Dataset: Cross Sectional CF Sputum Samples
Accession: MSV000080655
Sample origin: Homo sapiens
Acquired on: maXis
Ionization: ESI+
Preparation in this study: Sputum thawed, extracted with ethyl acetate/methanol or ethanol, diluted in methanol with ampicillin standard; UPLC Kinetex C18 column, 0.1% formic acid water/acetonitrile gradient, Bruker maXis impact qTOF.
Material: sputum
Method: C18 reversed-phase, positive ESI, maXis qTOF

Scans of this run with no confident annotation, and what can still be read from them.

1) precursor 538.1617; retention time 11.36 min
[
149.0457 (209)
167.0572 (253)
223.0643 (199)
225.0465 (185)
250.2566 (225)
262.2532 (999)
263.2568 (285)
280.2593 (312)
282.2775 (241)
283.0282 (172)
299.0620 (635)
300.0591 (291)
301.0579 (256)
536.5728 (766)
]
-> No formula scored well. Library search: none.

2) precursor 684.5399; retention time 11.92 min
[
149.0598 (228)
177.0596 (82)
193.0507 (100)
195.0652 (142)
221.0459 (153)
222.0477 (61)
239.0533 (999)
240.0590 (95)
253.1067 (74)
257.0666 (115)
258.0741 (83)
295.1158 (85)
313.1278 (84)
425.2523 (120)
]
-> Best ion formula, uncertain: C39H74NO8+.

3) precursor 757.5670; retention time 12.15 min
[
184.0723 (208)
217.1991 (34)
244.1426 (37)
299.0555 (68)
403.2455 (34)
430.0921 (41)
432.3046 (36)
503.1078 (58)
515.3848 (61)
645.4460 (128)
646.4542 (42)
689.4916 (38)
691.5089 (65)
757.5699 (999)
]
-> No formula scored well. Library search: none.

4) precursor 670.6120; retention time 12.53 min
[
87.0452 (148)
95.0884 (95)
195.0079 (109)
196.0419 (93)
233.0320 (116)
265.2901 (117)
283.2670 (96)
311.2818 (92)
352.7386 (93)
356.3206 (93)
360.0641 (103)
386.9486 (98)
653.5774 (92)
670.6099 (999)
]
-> Ion formula C42H81NNaO3+; adduct and structure open. This ion alone may not settle the call.

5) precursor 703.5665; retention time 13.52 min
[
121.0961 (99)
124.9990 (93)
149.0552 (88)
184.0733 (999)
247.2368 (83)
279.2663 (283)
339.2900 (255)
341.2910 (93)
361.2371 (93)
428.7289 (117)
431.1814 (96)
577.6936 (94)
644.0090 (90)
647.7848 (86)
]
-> Fragments with one fitting formula: 121.0961 C4H13N2O2+. No formula scored well. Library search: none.
